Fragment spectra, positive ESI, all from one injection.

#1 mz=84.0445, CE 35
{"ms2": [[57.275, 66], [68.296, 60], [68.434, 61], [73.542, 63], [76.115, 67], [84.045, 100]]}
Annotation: Ion formula C4H6NO+; adduct and structure open. Another ion of the same compound would help confirm this. Some main peaks are unassigned, so the spectrum may be mixed. RT 0.8 min.

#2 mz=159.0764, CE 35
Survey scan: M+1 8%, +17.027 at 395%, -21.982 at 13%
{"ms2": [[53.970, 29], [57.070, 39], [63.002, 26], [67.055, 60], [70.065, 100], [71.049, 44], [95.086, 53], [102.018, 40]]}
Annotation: Ion formula probably C6H11N2O3+. RT 0.8 min.
Assigned peaks: m/z 57.070 C4H9+; m/z 67.055 C5H7+ (CH4N2O3 lost); m/z 70.065 C4H8N+ (C2H3NO3 lost); m/z 71.049 C4H7O+ (C2H4N2O2 lost); m/z 102.018 C3H4NO3+ (C3H7N lost)

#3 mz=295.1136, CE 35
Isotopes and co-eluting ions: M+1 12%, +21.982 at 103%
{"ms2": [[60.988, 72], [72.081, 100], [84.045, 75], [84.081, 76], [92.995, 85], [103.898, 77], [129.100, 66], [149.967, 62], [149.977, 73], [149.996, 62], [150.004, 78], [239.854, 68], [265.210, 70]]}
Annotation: Ion formula C10H19N2O8+; adduct and structure open. This scan alone may not settle the call. RT 0.8 min.

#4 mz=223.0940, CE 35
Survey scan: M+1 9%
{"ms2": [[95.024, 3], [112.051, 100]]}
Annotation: Ion formula probably C8H11N6O2+. RT 0.8 min.
Assigned peaks: m/z 112.051 C4H6N3O+

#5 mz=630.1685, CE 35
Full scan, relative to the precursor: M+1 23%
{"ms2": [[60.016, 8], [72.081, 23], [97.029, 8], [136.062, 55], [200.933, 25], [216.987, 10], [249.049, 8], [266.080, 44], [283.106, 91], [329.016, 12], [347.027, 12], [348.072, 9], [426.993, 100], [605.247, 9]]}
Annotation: Ion C19H34N7O13P2+, likely [M+H]+ of C19H33N7O13P2; structure open. Likely class: Purine nucleotides. This scan alone may not settle the call. RT 0.9 min.
Assigned peaks: m/z 72.081 C4H10N+; m/z 97.029 C5H5O2+; m/z 136.062 C5H6N5+; m/z 249.049 C4H14N2O8P+; m/z 426.993 C9H11N5O11P2+•
Ranked candidates for C19H33N7O13P2 [M+H]+: NCCCCNC1OC(COP(=O)(O)OP(=O)(O)OCC2OC(n3cnc4c(N)ncnc43)C(O)C2O)C(O)C1O (in silico): 11%; none of these: 89%

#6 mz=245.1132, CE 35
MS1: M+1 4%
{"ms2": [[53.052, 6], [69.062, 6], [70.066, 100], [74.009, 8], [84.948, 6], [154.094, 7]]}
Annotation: [M+H]+ of C10H16N2O5; a weak lead is Prolylglutamic acid, O=C(O)CCC(NC(=O)C1CCCN1)C(=O)O or something close to it. Likely class: Carboxylic acids and derivatives. This scan alone may not settle the call. RT 1.1 min.
Assigned peaks: m/z 70.066 C4H8N+
Ranked candidates for C10H16N2O5 [M+H]+: Prolylglutamic acid, O=C(O)CCC(NC(=O)C1CCCN1)C(=O)O: 67%; none of these: 33%

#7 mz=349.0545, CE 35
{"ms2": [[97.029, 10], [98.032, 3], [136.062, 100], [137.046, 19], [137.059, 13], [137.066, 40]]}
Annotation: Low-mass fragments fit 137.046 C5H5N4O+, 136.062 C5H6N5+, 97.029 C5H5O2+. The spectrum may be mixed. RT 1.2 min.

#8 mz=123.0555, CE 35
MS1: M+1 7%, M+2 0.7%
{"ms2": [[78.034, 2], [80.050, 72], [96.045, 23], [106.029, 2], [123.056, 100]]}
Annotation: Likely Nicotinamide, NC(=O)c1cccnc1 (C6H6N2O, [M+H]+). Likely class: Pyridines and derivatives. RT 1.5 min.
Assigned peaks: m/z 80.050 C5H6N+ (HNCO lost); m/z 96.045 C5H6NO+ (HCN lost); m/z 123.056 C6H7N2O+ (precursor)
Ranked candidates for C6H6N2O [M+H]+: Nicotinamide, NC(=O)c1cccnc1: 89%; none of these: 11%

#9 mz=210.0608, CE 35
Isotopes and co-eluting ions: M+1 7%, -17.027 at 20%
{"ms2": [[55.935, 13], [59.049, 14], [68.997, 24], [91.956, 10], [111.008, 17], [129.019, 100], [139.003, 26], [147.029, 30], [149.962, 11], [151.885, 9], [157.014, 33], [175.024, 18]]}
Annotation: Likely Citric acid, O=C(O)CC(O)(CC(=O)O)C(=O)O (C6H8O7, [M+NH4]+). Likely class: Carboxylic acids and derivatives. RT 1.6 min.
Assigned peaks: m/z 59.049 C3H7O+; m/z 68.997 C3HO2+; m/z 111.008 C5H3O3+ (CH9NO4 lost); m/z 129.019 C5H5O4+ (CH7NO3 lost); m/z 147.029 C5H7O5+ (CH5NO2 lost); m/z 157.014 C6H5O5+ (2 H2O + NH3 lost); m/z 175.024 C6H7O6+ (H2O + NH3 lost)
Ranked candidates for C6H8O7 [M+NH4]+: Citric acid, O=C(O)CC(O)(CC(=O)O)C(=O)O: 81%; none of these: 19%

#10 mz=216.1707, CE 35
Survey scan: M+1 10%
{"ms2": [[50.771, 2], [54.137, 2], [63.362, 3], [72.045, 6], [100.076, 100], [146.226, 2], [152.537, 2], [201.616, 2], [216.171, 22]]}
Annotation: Ion formula C10H22N3O2+; adduct and structure open. RT 1.6 min.
Assigned peaks: m/z 72.045 C3H6NO+; m/z 100.076 C5H10NO+; m/z 216.171 C10H22N3O2+ (precursor)

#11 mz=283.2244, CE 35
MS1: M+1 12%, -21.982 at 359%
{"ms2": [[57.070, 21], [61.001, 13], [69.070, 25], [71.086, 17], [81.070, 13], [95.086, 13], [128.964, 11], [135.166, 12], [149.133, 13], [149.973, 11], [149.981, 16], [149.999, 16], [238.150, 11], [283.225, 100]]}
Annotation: Ion formula C15H32NaO3+; adduct and structure open. Another ion of the same compound would help confirm this. RT 1.6 min.

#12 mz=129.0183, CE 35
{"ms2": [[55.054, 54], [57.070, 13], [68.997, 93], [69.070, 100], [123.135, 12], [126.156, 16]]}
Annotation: Ion formula C5H5O4+; adduct and structure open. Possibly formed in the source. Some main peaks are unassigned, so the spectrum may be mixed. The spectrum may be mixed. RT 1.6 min.

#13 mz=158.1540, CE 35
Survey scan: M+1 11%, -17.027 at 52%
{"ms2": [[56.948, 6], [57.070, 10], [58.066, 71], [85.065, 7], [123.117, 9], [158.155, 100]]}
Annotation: Tentatively 2,2,6,6-Tetramethyl-4-piperidinol, CC1(C)CC(O)CC(C)(C)N1 (C9H19NO, [M+H]+). RT 2.0 min.
Assigned peaks: m/z 57.070 C4H9+; m/z 58.066 C3H8N+; m/z 85.065 C5H9O+ (C4H11N lost); m/z 123.117 C9H15+ (H2O + NH3 lost); m/z 158.155 C9H20NO+ (precursor)
Ranked candidates for C9H19NO [M+H]+: 2,2,6,6-Tetramethyl-4-piperidinol, CC1(C)CC(O)CC(C)(C)N1: 55%; 1,2,2,6-tetramethylpiperidin-4-ol, CC1CC(O)CC(C)(C)N1C (in silico): 3%; none of these: 42%

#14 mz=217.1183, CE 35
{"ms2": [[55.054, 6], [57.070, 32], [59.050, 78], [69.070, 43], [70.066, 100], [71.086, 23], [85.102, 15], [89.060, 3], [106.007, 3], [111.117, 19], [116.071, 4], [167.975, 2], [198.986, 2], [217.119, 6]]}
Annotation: Ion C9H17N2O4+, likely [M+H]+ of C9H16N2O4; structure open. The spectrum may be mixed. RT 2.1 min.
Assigned peaks: m/z 55.054 C4H7+; m/z 57.070 C4H9+; m/z 59.050 C3H7O+; m/z 69.070 C5H9+; m/z 70.066 C4H8N+; m/z 71.086 C5H11+; m/z 85.102 C6H13+; m/z 111.117 C8H15+; m/z 217.119 C9H17N2O4+ (precursor)

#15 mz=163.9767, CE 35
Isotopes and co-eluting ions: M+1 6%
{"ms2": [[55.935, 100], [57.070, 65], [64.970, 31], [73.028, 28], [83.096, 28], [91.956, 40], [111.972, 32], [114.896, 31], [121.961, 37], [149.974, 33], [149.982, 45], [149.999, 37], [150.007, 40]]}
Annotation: Reads as inorganic or metal-containing ion. RT 2.5 min.

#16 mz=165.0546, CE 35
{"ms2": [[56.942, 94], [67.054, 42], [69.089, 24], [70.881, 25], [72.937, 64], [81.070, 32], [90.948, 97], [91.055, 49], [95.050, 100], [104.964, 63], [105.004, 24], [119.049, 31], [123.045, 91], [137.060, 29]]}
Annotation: Ion formula probably C9H9O3+. Some main peaks are unassigned, so the spectrum may be mixed. The spectrum may be mixed. RT 2.6 min.

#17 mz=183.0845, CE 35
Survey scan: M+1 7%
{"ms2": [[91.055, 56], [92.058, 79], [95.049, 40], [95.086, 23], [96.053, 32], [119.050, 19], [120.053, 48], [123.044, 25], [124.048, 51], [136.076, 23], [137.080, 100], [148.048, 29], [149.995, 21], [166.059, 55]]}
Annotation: Ion formula C9H12NO3+; adduct and structure open. What was isolated is the M+1 isotope of that ion. RT 2.6 min.

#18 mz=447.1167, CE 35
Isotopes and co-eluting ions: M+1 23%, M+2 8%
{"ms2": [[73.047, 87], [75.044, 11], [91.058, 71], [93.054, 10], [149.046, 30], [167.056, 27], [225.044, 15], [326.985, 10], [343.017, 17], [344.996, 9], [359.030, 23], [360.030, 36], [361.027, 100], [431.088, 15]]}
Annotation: Low-mass fragments fit 149.046 C5H9O5+, 93.054 C3H9O3+. RT 2.6 min.

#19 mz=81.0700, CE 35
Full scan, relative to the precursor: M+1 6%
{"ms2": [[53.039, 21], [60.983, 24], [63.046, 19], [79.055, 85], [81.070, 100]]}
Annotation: Ion formula probably C6H9+. RT 3.0 min.

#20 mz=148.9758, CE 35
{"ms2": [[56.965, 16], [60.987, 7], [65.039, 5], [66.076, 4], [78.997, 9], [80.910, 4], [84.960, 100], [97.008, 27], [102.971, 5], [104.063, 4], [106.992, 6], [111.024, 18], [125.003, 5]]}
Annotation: Losses from the precursor: CH2O2 + H2O to 84.960. The spectrum may be mixed. RT 3.1 min.

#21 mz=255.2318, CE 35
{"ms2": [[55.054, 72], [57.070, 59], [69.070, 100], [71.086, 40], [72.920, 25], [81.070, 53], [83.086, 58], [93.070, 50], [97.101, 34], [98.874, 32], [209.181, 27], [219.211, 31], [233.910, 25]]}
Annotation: Ion formula C16H31O2+; adduct and structure open. Likely class: Fatty Acyls. This scan alone may not settle the call. The spectrum may be mixed. RT 3.1 min.
Assigned peaks: m/z 55.054 C4H7+; m/z 57.070 C4H9+; m/z 69.070 C5H9+; m/z 71.086 C5H11+; m/z 81.070 C6H9+; m/z 83.086 C6H11+; m/z 93.070 C7H9+; m/z 97.101 C7H13+; m/z 219.211 C16H27+ (2 H2O lost)

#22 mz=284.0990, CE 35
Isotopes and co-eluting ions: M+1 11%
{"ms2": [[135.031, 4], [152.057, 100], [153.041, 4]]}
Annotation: [M+H]+ of C10H13N5O5; a weak lead is Guanosine, Nc1nc2c(ncn2C2OC(CO)C(O)C2O)c(=O)[nH]1 or something close to it. RT 3.5 min.
Assigned peaks: m/z 152.057 C5H6N5O+; m/z 153.041 C5H5N4O2+
Ranked candidates for C10H13N5O5 [M+H]+: Guanosine, Nc1nc2c(ncn2C2OC(CO)C(O)C2O)c(=O)[nH]1: 9%; Nc1[nH]c(=O)nc2c1ncn2C1(O)C(O)COC1CO: 4%; none of these: 87%

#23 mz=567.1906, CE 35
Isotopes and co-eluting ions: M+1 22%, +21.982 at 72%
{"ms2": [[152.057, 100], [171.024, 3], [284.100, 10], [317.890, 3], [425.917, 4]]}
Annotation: Ion formula C20H27N10O10+; adduct and structure open. This scan alone may not settle the call. RT 4.0 min.
Assigned peaks: m/z 152.057 C5H6N5O+; m/z 284.100 C10H14N5O5+
Ranked candidates for C10H13N5O5 [2M+H]+: Guanosine, Nc1nc2c(ncn2C2OC(CO)C(O)C2O)c(=O)[nH]1: 30%; Crotonoside, Nc1nc(O)nc2c1ncn2C1OC(CO)C(O)C1O: 3%; none of these: 67%

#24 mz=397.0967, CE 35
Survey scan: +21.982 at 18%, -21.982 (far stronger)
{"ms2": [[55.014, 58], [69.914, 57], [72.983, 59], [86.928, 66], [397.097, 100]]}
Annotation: Ion formula C13H18N4NaO9+; adduct and structure open. Another ion of the same compound would help confirm this. Some main peaks are unassigned, so the spectrum may be mixed. RT 4.1 min.

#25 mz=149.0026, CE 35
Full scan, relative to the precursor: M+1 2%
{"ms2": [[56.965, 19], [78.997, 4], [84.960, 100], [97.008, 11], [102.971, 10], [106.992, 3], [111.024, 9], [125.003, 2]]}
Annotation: Reads as calcium adduct ion (CaC5H5N2O+). RT 4.1 min.

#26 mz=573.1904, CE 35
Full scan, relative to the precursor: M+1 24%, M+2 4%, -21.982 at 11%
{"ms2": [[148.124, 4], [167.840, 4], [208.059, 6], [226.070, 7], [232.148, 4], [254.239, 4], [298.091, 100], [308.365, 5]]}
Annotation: Ion C22H34N2NaO14+, likely [2M+Na]+ of C11H17NO7; structure open. Another ion of the same compound would help confirm this. RT 4.4 min.
Assigned peaks: m/z 208.059 C8H11NNaO4+; m/z 226.070 C8H13NNaO5+; m/z 298.091 C11H17NNaO7+

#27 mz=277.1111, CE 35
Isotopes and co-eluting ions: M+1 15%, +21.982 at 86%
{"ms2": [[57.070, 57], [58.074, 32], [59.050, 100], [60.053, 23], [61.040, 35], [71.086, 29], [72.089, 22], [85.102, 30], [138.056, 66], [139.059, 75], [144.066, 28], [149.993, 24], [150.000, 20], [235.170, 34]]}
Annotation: Ion formula C11H18NO7+; adduct and structure open. What was isolated is the M+1 isotope of that ion. RT 4.4 min.

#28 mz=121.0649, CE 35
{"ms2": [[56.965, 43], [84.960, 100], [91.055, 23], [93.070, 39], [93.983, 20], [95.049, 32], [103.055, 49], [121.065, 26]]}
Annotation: Ion formula C8H9O+; adduct and structure open. This scan alone may not settle the call. The spectrum may be mixed. RT 4.5 min.

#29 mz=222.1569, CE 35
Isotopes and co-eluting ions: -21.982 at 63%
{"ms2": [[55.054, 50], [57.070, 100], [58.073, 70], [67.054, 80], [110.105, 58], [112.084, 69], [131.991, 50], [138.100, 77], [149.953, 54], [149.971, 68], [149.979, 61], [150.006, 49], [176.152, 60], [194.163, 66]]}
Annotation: Ion formula probably C14H21O2+. What was isolated is the M+1 isotope of that ion. RT 4.6 min.

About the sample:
Source: Vibrio cholerae
Acquired on: Thermo Fusion Orbitrap
Strain: N16961 background
Material: bacterial cells
Method: rp pos
Sample: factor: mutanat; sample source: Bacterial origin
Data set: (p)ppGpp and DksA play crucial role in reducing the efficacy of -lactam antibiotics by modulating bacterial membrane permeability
